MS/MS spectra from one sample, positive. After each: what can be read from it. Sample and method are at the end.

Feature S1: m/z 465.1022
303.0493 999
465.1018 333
The ion is C21H21O12+. (p = 1.00).
Peak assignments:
- 303.0493: C15H11O7+ (loss of C6H10O5)
- 465.1018: C21H21O12+ precursor

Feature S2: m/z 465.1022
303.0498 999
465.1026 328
The ion is C21H21O12+. Class: Flavonoids. (p = 1.00).
Peak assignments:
- 303.0498: C15H11O7+ (loss of C6H10O5)
- 465.1026: C21H21O12+ precursor

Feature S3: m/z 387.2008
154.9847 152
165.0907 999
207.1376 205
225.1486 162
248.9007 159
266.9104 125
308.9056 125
C19H31O8+; most likely C19H30O8 as [M+H]+. No structure assigned. (p = 0.90).
Peak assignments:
- 165.0907: C10H13O2+
- 207.1376: C13H19O2+ (loss of C6H12O6)
- 225.1486: C13H21O3+ (loss of C6H10O5)

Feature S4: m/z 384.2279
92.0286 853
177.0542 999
C22H30N3O3+; most likely C22H29N3O3 as [M+H]+. No structure assigned. This scan alone may not settle the call. (p = 0.75).
Peak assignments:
- 177.0542: C10H9O3+

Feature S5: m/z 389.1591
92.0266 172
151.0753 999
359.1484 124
Ion formula probably C21H25O7+. (p = 0.89).
Peak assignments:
- 92.0266: C6H4O+•
- 151.0753: C9H11O2+
- 359.1484: C20H23O6+ (loss of CH2O)

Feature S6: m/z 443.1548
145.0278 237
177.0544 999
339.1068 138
C20H27O11+; most likely C20H26O11 as [M+H]+. No structure assigned. (p = 0.74).
Structure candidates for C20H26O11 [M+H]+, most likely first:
- COc1cc(C=CC(=O)OCC2OC(OC(C)(C)C(=O)O)C(O)C(O)C2O)ccc1O: 0.40
- other: 0.60
Peak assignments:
- 145.0278: C9H5O2+
- 177.0544: C10H9O3+
- 339.1068: C16H19O8+ (loss of C4H8O3)

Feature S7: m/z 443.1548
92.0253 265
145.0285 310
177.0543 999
Ion formula probably C20H27O11+. (p = 0.87).
Structure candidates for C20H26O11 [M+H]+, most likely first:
- COc1cc(C=CC(=O)OCC2OC(OC(C)(C)C(=O)O)C(O)C(O)C2O)ccc1O: 0.28
- other: 0.72
Peak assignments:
- 92.0253: C6H4O+•
- 145.0285: C9H5O2+
- 177.0543: C10H9O3+

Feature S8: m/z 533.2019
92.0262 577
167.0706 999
Ion formula probably C27H33O11+. This scan alone may not settle the call. (p = 0.79).
Structure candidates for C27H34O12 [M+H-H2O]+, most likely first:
- Eucommin A, COc1cc(C2OCC3C(c4cc(OC)c(OC5OC(CO)C(O)C(O)C5O)c(OC)c4)OCC23)ccc1O: 0.24
- other: 0.76
Peak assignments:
- 92.0262: C6H4O+•
- 167.0706: C9H11O3+

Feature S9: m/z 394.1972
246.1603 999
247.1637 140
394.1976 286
Ion formula probably C19H28N3O6+. This scan alone may not settle the call. (p = 0.87).
Structure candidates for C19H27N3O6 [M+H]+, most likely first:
- COC(=O)C(NC(=O)C(CC(=O)O)NC(=O)C(N)Cc1ccccc1)C(C)C (in silico): 0.06
- Asp-Phe-Leu, CC(C)CC(NC(=O)C(Cc1ccccc1)NC(=O)C(N)CC(=O)O)C(=O)O: 0.06
- Phe-Asp-Leu, CC(C)CC(NC(=O)C(CC(=O)O)NC(=O)C(N)Cc1ccccc1)C(=O)O: 0.05
- Asp-Phe-Ile, CCC(C)C(NC(=O)C(Cc1ccccc1)NC(=O)C(N)CC(=O)O)C(=O)O: 0.05
- other: 0.78
Peak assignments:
- 246.1603: C14H20N3O+ (loss of C5H8O5)
- 394.1976: C19H28N3O6+ precursor

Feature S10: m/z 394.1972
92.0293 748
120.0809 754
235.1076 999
Ion formula probably C19H28N3O6+. (p = 0.89).
Structure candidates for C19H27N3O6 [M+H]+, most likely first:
- COC(=O)C(NC(=O)C(CC(=O)O)NC(=O)C(N)Cc1ccccc1)C(C)C (in silico): 0.07
- Asp-Phe-Leu, CC(C)CC(NC(=O)C(Cc1ccccc1)NC(=O)C(N)CC(=O)O)C(=O)O: 0.07
- Phe-Asp-Leu, CC(C)CC(NC(=O)C(CC(=O)O)NC(=O)C(N)Cc1ccccc1)C(=O)O: 0.07
- Asp-Phe-Ile, CCC(C)C(NC(=O)C(Cc1ccccc1)NC(=O)C(N)CC(=O)O)C(=O)O: 0.06
- other: 0.73
Peak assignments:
- 120.0809: C8H10N+
- 235.1076: C12H15N2O3+ (loss of C7H13NO3)

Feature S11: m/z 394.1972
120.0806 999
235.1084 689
The ion is C19H28N3O6+. (p = 0.96).
Structure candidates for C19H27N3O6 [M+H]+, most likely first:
- Leu-Phe-Asp, CC(C)CC(N)C(=O)NC(Cc1ccccc1)C(=O)NC(CC(=O)O)C(=O)O: 0.06
- Phe-Asp-Leu, CC(C)CC(NC(=O)C(CC(=O)O)NC(=O)C(N)Cc1ccccc1)C(=O)O: 0.05
- Asp-Phe-Leu, CC(C)CC(NC(=O)C(Cc1ccccc1)NC(=O)C(N)CC(=O)O)C(=O)O: 0.04
- other: 0.85
Peak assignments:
- 120.0806: C8H10N+
- 235.1084: C12H15N2O3+ (loss of C7H13NO3)

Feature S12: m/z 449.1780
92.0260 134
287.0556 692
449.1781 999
Ion formula probably C21H30NaO9+. This ion alone may not settle the call.

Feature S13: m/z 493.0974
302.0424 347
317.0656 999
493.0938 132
C22H21O13+; most likely C22H20O13 as [M+H]+. No structure assigned. Class: Flavonoids. (p = 1.00).
Peak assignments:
- 302.0424: C15H10O7+•
- 317.0656: C16H13O7+ (loss of C6H8O6)
- 493.0938: C22H21O13+ precursor

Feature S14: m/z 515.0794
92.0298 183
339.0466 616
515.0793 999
C22H20NaO13+; most likely C22H20O13 as [M+Na]+. No structure assigned. Class: Flavonoids. This ion alone may not settle the call. (p = 0.93).
Peak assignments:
- 339.0466: C16H12NaO7+ (loss of C6H8O6)
- 515.0793: C22H20NaO13+ precursor

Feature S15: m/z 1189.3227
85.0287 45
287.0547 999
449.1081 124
The ion is C54H61O30+. Class: Flavonoids. (p = 0.99).
Structure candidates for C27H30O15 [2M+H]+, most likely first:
- kaempferol-3-O-rutinoside, CC1OC(OCC2OC(Oc3c(-c4ccc(O)cc4)oc4cc(O)cc(O)c4c3=O)C(O)C(O)C2O)C(O)C(O)C1O: 0.18
- Kaempferol-7-O-neohesperidoside, CC1OC(OC2C(Oc3c(-c4ccc(O)cc4)oc4cc(O)cc(O)c4c3=O)OC(CO)C(O)C2O)C(O)C(O)C1O: 0.05
- kaempferol 3-O-rhamnoside-7-O-glucoside, CC1OC(Oc2c(-c3ccc(O)cc3)oc3cc(OC4OC(CO)C(O)C(O)C4O)cc(O)c3c2=O)C(O)C(O)C1O: 0.04
- Kaempferol 7-O-rutinoside, CC1OC(OCC2OC(Oc3cc(O)c4c(=O)c(O)c(-c5ccc(O)cc5)oc4c3)C(O)C(O)C2O)C(O)C(O)C1O: 0.04
- Kaempferol-3-O-glucoside-3''-rhamnoside, CC1OC(OC2C(O)C(CO)OC(Oc3c(-c4ccc(O)cc4)oc4cc(O)cc(O)c4c3=O)C2O)C(O)C(O)C1O: 0.03
- other: 0.66
Peak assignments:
- 85.0287: C4H5O2+
- 287.0547: C15H11O6+
- 449.1081: C21H21O11+
